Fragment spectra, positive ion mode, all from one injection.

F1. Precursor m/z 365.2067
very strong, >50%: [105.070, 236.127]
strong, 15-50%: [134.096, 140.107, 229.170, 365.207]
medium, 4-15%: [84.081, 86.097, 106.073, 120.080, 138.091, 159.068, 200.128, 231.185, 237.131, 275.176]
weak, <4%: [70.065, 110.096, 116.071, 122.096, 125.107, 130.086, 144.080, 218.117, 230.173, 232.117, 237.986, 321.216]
Formula candidates: C19H29N2O5+ (89% of fragment height). The first would be C19H28N2O5 as [M+H]+. Assuming C19H29N2O5+: fragment formulas: 275.176 C16H23N2O2+, 236.127 C13H18NO3+, 231.185 C15H23N2+, 229.170 C15H21N2+, 200.128 C10H18NO3+, 140.107 C8H14NO+, 138.091 C8H12NO+, 134.096 C9H12N+, 120.080 C8H10N+, 105.070 C8H9+, 86.097 C5H12N+, 84.081 C5H10N+. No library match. RT = 6.1 min

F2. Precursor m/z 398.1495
very strong, >50%: [182.049 [C6H8N5S+], 266.106 [C11H16N5OS+]]
strong, 15-50%: [248.097 [C11H14N5S+], 398.149 [C16H24N5O5S+ (precursor)]]
medium, 4-15%: [84.081 [C5H10N+], 86.096 [C5H12N+], 105.069 [C8H9+], 116.070 [C5H10NO2+], 120.081 [C8H10N+], 157.096 [C7H13N2O2+], 183.051, 231.070 [C11H11N4S+], 267.109]
weak, <4%: [70.065, 72.081, 107.049, 129.102, 136.061]
[M+H]+ of C16H23N5O5S; best candidate, uncertain: 2-Methylthioribosyl-trans-zeatin, CSc1nc(NCC=C(C)CO)c2ncn(C3OC(CO)C(O)C3O)c2n1. Estimated probability 0.67. RT = 6.4 min.
Candidates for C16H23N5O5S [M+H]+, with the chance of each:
- 2-Methylthioribosyl-trans-zeatin, CSc1nc(NCC=C(C)CO)c2ncn(C3OC(CO)C(O)C3O)c2n1 (67%)
- something else (33%)

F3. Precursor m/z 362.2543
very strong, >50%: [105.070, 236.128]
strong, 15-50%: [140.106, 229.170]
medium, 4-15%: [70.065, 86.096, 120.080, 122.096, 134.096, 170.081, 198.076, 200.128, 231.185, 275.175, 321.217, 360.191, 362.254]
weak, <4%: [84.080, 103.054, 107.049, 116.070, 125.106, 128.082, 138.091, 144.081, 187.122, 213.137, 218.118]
Small ions: 134.096 C9H12N+, 105.070 C8H9+, 86.096 C5H12N+, 70.065 C4H8N+. No confident formula. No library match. RT = 6.3 min

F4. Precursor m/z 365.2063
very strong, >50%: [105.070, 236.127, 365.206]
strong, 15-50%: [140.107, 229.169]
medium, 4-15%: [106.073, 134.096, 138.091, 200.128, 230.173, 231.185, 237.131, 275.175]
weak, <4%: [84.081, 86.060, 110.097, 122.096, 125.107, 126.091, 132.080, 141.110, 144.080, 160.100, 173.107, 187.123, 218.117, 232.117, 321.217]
Formula candidates: C19H29N2O5+ (89% of fragment height). The first would be C19H28N2O5 as [M+H]+. Assuming C19H29N2O5+: fragment formulas: 275.175 C16H23N2O2+, 236.127 C13H18NO3+, 231.185 C15H23N2+, 229.169 C15H21N2+, 200.128 C10H18NO3+, 140.107 C8H14NO+, 138.091 C8H12NO+, 134.096 C9H12N+, 105.070 C8H9+. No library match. RT = 6.4 min

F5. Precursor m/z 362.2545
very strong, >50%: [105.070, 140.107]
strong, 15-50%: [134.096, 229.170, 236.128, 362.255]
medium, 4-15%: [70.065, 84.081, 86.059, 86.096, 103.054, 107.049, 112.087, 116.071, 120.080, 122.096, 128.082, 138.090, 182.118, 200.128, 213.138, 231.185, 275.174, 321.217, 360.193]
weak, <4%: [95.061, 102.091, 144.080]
Small ions: 140.107 C8H14NO+, 134.096 C9H12N+, 122.096 C8H12N+, 120.080 C8H10N+, 116.071 C5H10NO2+, 112.087 C5H10N3+, 107.049 C7H7O+, 105.070 C8H9+, 103.054 C8H7+, 86.096 C5H12N+, 86.059 C4H8NO+, 70.065 C4H8N+. No confident formula. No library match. RT = 6.4 min

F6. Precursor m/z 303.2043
very strong, >50%: [105.070 [C8H9+], 303.206 [C18H27N2O2+ (precursor)]]
strong, 15-50%: [86.096 [C5H12N+]]
medium, 4-15%: [70.065 [C4H8N+], 84.080 [C5H10N+], 103.055, 106.073, 107.048 [C7H7O+], 120.080 [C8H10N+], 170.154 [C10H20NO+], 181.133 [C10H17N2O+], 184.134 [C10H18NO2+], 198.149 [C11H20NO2+], 285.196 [C18H25N2O+], 301.191]
C18H27N2O2+; most likely C18H26N2O2 as [M+H]+. No structure assigned. Estimated probability 0.82. RT = 6.3 min

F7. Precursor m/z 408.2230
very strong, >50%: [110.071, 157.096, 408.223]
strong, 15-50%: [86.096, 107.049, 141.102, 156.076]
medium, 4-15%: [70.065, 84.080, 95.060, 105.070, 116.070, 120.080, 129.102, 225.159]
Small ions: 156.076 C6H10N3O2+, 141.102 C7H13N2O+, 120.080 C8H10N+, 116.070 C5H10NO2+, 110.071 C5H8N3+, 107.049 C7H7O+, 105.070 C8H9+, 95.060 C5H7N2+, 86.096 C5H12N+, 70.065 C4H8N+. Possible markers: 110.071 (histidine immonium), 86.096 (leucine or isoleucine immonium). Formula candidates: C19H30N5O5+ (95% of fragment height). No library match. RT = 6.5 min

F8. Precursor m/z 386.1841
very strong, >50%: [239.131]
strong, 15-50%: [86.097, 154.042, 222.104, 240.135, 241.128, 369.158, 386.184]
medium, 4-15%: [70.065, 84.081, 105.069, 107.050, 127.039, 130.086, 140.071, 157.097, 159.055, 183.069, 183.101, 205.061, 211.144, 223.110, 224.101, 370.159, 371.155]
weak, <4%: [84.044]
Precursor loses NH3 to 369.158. Small ions: 130.086 C6H12NO2+, 107.050 C7H7O+, 105.069 C8H9+, 86.097 C5H12N+. Possible markers: 86.097 (leucine or isoleucine immonium). No confident formula. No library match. RT = 6.8 min

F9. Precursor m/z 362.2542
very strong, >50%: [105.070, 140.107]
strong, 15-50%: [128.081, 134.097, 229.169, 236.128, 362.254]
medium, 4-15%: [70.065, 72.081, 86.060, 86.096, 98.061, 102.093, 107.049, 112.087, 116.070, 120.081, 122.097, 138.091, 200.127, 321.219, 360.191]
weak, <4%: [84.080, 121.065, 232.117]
Small ions: 134.097 C9H12N+, 128.081 C5H10N3O+, 122.097 C8H12N+, 120.081 C8H10N+, 107.049 C7H7O+, 105.070 C8H9+, 86.096 C5H12N+, 86.060 C4H8NO+, 70.065 C4H8N+. Formula candidates: C19H32N5O2+ (81% of fragment height); C18H36NO6+ (63% of fragment height). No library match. RT = 6.4 min

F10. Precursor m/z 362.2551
very strong, >50%: [105.069 [C8H9+], 140.107 [C8H14NO+]]
strong, 15-50%: [134.097 [C9H12N+], 229.169 [C15H21N2+], 236.127 [C11H16N4O2+•], 362.255 [C19H32N5O2+ (precursor)]]
medium, 4-15%: [70.065 [C4H8N+], 86.060 [C4H8NO+], 86.096 [C5H12N+], 98.059 [C5H8NO+], 107.049 [C7H7O+], 112.086 [C5H10N3+], 120.081 [C8H10N+], 122.096 [C8H12N+], 128.082 [C5H10N3O+], 200.128, 232.118, 275.174 [C16H23N2O2+]]
weak, <4%: [84.081, 95.060, 115.086, 116.070, 121.065, 138.091, 154.122, 231.187, 303.205, 321.218]
C19H32N5O2+; most likely C19H31N5O2 as [M+H]+. No structure assigned. A better scan would help confirm this. Estimated probability 0.81. RT = 6.5 min

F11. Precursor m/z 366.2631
very strong, >50%: [105.070 [C8H9+], 130.086 [C6H12NO2+], 366.263 [C21H36NO4+ (precursor)]]
strong, 15-50%: [84.081 [C5H10N+], 86.096 [C5H12N+], 88.039 [C3H6NO2+], 218.117]
medium, 4-15%: [93.070 [C7H9+], 107.049 [C7H7O+], 116.070 [C5H10NO2+], 120.080 [C8H10N+], 121.100 [C9H13+], 126.090 [C7H12NO+], 131.090, 134.097 [C9H12N+], 140.107 [C8H14NO+], 236.127 [C13H18NO3+], 303.207, 347.196]
Best ion formula, uncertain: C21H36NO4+. Estimated probability 0.63. RT = 6.9 min

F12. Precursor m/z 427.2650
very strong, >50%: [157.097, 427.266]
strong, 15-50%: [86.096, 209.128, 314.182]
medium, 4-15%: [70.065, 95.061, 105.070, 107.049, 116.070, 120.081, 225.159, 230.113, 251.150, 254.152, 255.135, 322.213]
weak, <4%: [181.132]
Small ions: 157.097 C7H13N2O2+, 120.081 C8H10N+, 116.070 C5H10NO2+, 107.049 C7H7O+, 105.070 C8H9+, 95.061 C5H7N2+, 86.096 C5H12N+, 70.065 C4H8N+. Possible markers: 86.096 (leucine or isoleucine immonium), 70.065 (proline immonium). Formula candidates: C18H39N2O9+ (71% of fragment height). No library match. RT = 6.8 min

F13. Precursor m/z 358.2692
very strong, >50%: [86.096 [C5H12N+]]
strong, 15-50%: [199.180 [C11H23N2O+], 227.174 [C12H23N2O2+]]
medium, 4-15%: [70.065 [C4H8N+], 84.081 [C5H10N+], 87.100, 105.070 [C8H9+], 107.049 [C7H7O+], 116.071 [C5H10NO2+], 120.081 [C8H10N+], 213.139, 228.180, 245.185 [C12H25N2O3+]]
weak, <4%: [121.064, 132.101, 211.143]
C18H36N3O4+; most likely C18H35N3O4 as [M+H]+. No structure assigned. Estimated probability 0.96. RT = 6.3 min.
Candidates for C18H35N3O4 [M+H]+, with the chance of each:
- Leu-leu-leu, CC(C)CC(N)C(=O)NC(CC(C)C)C(=O)NC(CC(C)C)C(=O)O (15%)
- Ile-Ile-Ile, CCC(C)C(N)C(=O)NC(C(=O)NC(C(=O)O)C(C)CC)C(C)CC (4%)
- something else (81%)

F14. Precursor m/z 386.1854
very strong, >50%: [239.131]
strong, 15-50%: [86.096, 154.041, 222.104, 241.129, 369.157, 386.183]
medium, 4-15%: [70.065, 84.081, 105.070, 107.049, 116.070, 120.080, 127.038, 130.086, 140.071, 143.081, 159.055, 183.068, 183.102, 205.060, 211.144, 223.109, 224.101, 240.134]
Small ions: 143.081 C6H11N2O2+, 140.071 C7H10NO2+, 120.080 C8H10N+, 116.070 C5H10NO2+, 107.049 C7H7O+, 105.070 C8H9+, 86.096 C5H12N+, 84.081 C5H10N+, 70.065 C4H8N+. Possible markers: 86.096 (leucine or isoleucine immonium). No confident formula. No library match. RT = 6.8 min

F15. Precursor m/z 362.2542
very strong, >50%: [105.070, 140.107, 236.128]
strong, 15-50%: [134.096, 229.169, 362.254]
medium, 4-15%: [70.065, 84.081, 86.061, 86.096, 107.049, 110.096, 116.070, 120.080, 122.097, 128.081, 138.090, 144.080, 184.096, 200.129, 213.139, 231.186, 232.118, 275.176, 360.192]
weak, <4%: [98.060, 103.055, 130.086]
Small ions: 140.107 C8H14NO+, 134.096 C9H12N+, 128.081 C5H10N3O+, 122.097 C8H12N+, 116.070 C5H10NO2+, 105.070 C8H9+, 86.096 C5H12N+, 86.061 C4H8NO+, 70.065 C4H8N+. Formula candidates: C18H36NO6+ (65% of fragment height). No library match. RT = 6.4 min

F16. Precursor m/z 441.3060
very strong, >50%: [86.097 [C5H12N+], 441.307 [C22H41N4O5+ (precursor)]]
strong, 15-50%: [70.065 [C4H8N+], 84.080 [C5H10N+], 129.102 [C6H13N2O+], 169.133 [C9H17N2O+], 183.148 [C10H19N2O+], 197.128 [C10H17N2O2+], 211.144 [C11H19N2O2+]]
medium, 4-15%: [72.081 [C4H10N+], 98.060 [C5H8NO+], 105.069 [C8H9+], 107.049 [C7H7O+], 116.069, 120.081 [C8H10N+], 130.086 [C6H12NO2+], 136.076 [C8H10NO+], 147.113 [C6H15N2O2+], 185.165 [C10H21N2O+], 192.138 [C12H18NO+], 213.160 [C11H21N2O2+], 229.154 [C11H21N2O3+], 231.171 [C11H23N2O3+], 310.212 [C16H28N3O3+], 328.223 [C16H30N3O4+]]
C22H41N4O5+; most likely C22H40N4O5 as [M+H]+. No structure assigned. A better scan would help confirm this. Estimated probability 0.92. RT = 6.5 min

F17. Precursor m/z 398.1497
very strong, >50%: [182.049 [C6H8N5S+], 266.107 [C11H16N5OS+]]
strong, 15-50%: [248.096 [C11H14N5S+], 398.149 [C16H24N5O5S+ (precursor)]]
medium, 4-15%: [84.081 [C5H10N+], 86.096 [C5H12N+], 183.052, 231.070 [C11H11N4S+], 267.109]
weak, <4%: [70.065, 107.049, 116.071, 120.081, 129.103, 157.097, 184.044, 194.050, 239.131]
[M+H]+ of C16H23N5O5S; best candidate, uncertain: 2-Methylthioribosyl-trans-zeatin, CSc1nc(NCC=C(C)CO)c2ncn(C3OC(CO)C(O)C3O)c2n1. Estimated probability 0.68. RT = 6.4 min.
Candidates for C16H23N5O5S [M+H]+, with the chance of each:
- 2-Methylthioribosyl-trans-zeatin, CSc1nc(NCC=C(C)CO)c2ncn(C3OC(CO)C(O)C3O)c2n1 (68%)
- something else (32%)

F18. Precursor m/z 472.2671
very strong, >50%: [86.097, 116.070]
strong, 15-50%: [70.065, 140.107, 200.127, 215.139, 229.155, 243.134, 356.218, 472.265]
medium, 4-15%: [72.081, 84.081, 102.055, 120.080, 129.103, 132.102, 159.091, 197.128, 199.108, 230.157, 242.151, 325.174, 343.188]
Small ions: 140.107 C8H14NO+, 132.102 C6H14NO2+, 129.103 C6H13N2O+, 120.080 C8H10N+, 116.070 C5H10NO2+, 102.055 C4H8NO2+, 86.097 C5H12N+, 84.081 C5H10N+, 72.081 C4H10N+, 70.065 C4H8N+. Possible markers: 86.097 (leucine or isoleucine immonium), 70.065 (proline immonium). No confident formula. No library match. RT = 6.2 min

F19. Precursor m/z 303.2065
very strong, >50%: [105.070 [C8H9+], 303.206 [C18H27N2O2+ (precursor)]]
strong, 15-50%: [285.196 [C18H25N2O+], 301.191]
medium, 4-15%: [79.054 [C6H7+], 84.081 [C5H10N+], 86.096 [C5H12N+], 103.054 [C8H7+], 106.072, 107.049 [C7H7O+], 156.138 [C9H18NO+], 184.133 [C10H18NO2+], 286.200]
C18H27N2O2+; most likely C18H26N2O2 as [M+H]+. No structure assigned. Estimated probability 0.83. RT = 6.6 min

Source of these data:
Organism: Pseudoalteromonas
Mass spectrometer: impact II
Sample: extract: fresh (wet) material; material: bacterial culture from coral isolate
MassIVE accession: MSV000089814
